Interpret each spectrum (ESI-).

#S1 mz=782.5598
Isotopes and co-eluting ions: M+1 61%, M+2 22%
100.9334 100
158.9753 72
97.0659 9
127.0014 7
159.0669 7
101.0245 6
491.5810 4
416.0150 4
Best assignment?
Not annotated. Retention time: 17.3 min. Collision energy 30.

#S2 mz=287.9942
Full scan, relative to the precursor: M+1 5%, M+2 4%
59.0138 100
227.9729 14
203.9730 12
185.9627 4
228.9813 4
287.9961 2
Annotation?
Precursor loses C2H4O2 to 227.9729. Candidate ion formulas, none certain: C8H8N3O5P2- (score 0.51, explains 100%). The first would be C8H9N3O5P2 as [M-H]-. Under C8H8N3O5P2-: assigned ions: 227.9729 C6H4N3O3P2-, 203.9730 C4H4N3O3P2-, 59.0138 C2H3O2-. Retention time: 17.3 min. Collision energy 30.

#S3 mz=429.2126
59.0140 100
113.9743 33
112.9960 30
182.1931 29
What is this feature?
Tentative composition C21H33O9-. Estimated probability 0.54. The spectrum may be mixed. Retention time: 17.3 min. Collision energy 30.
Fragment ions: 59.0140 = C2H3O2-

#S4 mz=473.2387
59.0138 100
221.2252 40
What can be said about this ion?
Tentative composition C23H37O10-. This scan alone may not settle the call. Estimated probability 0.86. The spectrum may be mixed. Retention time: 17.3 min. Collision energy 30.
Fragment ions: 59.0138 = C2H3O2-

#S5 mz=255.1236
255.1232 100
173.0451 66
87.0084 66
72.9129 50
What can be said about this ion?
Tentative composition C13H19O5-. Estimated probability 0.64. The spectrum may be mixed. Retention time: 17.3 min. Collision energy 30.
Fragment ions: 87.0084 = C3H3O3- | 173.0451 = C7H9O5- (C6H10 lost) | 255.1232 = C13H19O5- precursor

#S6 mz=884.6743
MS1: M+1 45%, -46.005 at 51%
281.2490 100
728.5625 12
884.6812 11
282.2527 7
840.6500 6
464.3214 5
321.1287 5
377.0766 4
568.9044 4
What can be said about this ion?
Tentative composition C50H95NO9P-. Estimated probability 0.55. Retention time: 17.3 min. Collision energy 30.
Fragment ions: 281.2490 = C18H33O2- | 840.6500 = C48H91NO8P- (C2H4O lost) | 884.6812 = C50H95NO9P- precursor

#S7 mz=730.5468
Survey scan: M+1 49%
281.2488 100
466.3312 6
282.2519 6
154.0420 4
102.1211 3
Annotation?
Candidate ion formulas, none certain: C40H76NO10- (score 0.81, explains 78%). Retention time: 17.3 min. Collision energy 30.

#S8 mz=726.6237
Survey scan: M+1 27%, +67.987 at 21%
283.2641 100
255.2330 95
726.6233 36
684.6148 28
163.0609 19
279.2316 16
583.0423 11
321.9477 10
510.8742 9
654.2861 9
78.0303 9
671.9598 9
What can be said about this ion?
Precursor loses C2H2O to 684.6148. Candidate ion formulas, none certain: C43H84NO7- (score 0.82, explains 57%). Under C43H84NO7-: fragment formulas: 684.6148 C41H82NO6-, 283.2641 C18H35O2-, 255.2330 C16H31O2-, 163.0609 C6H11O5-. Retention time: 17.3 min. Collision energy 30.

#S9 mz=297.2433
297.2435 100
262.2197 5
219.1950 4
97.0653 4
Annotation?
Tentative composition C18H33O3-. The spectrum may be mixed. Retention time: 17.3 min. Collision energy 30.

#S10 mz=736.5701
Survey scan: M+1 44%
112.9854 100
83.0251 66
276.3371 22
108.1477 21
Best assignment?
Tentative composition C41H79NNaO8-. Another ion of the same compound would help confirm this. Much of the strong signal is not assigned to this ion. Retention time: 17.3 min. Collision energy 30.

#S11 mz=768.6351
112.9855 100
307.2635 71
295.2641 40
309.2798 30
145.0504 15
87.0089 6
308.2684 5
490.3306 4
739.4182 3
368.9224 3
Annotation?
Not annotated. The spectrum may be mixed. Retention time: 17.3 min. Collision energy 30.

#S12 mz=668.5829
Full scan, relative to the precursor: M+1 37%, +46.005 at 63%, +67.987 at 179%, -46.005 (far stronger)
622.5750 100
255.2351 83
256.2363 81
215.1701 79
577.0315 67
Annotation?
Tentative composition C40H78NO6-. Retention time: 17.3 min. Collision energy 30.

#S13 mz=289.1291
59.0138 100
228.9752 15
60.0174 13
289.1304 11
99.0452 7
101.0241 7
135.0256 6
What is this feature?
Tentative composition C13H21O7-. This scan alone may not settle the call. Estimated probability 0.89. The spectrum may be mixed. Retention time: 17.3 min. Collision energy 30.
Fragment ions: 59.0138 = C2H3O2- | 99.0452 = C5H7O2- | 101.0241 = C4H5O3- | 289.1304 = C13H21O7- precursor

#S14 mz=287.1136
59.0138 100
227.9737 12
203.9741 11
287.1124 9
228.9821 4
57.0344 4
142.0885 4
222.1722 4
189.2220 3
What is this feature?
Tentative composition C13H19O7-. Estimated probability 0.56. The spectrum may be mixed. Retention time: 17.3 min. Collision energy 30.
Fragment ions: 59.0138 = C2H3O2- | 287.1124 = C13H19O7- precursor

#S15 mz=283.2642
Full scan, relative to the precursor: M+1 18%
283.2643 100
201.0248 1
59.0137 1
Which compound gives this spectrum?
Ion formula C18H35O2-; adduct and structure open. Possibly formed in the source. Retention time: 17.3 min. Collision energy 30.

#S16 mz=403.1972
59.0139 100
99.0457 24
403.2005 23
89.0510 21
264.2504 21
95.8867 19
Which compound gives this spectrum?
Tentative composition C19H31O9-. This scan alone may not settle the call. Estimated probability 0.88. The spectrum may be mixed. Retention time: 17.3 min. Collision energy 30.
Fragment ions: 59.0139 = C2H3O2- | 99.0457 = C5H7O2- | 403.2005 = C19H31O9- precursor

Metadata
Organism or sample type: Caenorhabditis elegans
Acquired on: Thermo Orbitrap ID-X Tribrid
Study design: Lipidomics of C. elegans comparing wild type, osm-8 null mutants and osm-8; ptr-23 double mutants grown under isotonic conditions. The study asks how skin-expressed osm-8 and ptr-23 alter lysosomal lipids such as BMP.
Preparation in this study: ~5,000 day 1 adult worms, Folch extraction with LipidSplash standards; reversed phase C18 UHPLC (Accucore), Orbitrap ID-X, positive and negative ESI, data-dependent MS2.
Medium: NGM plates with OP50, 51 mM NaCl
Genotype: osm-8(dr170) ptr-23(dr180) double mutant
Time: day 1 adult
Material: whole worms (day 1 adults)
Method: negative mode lipidomics, C18
Dataset: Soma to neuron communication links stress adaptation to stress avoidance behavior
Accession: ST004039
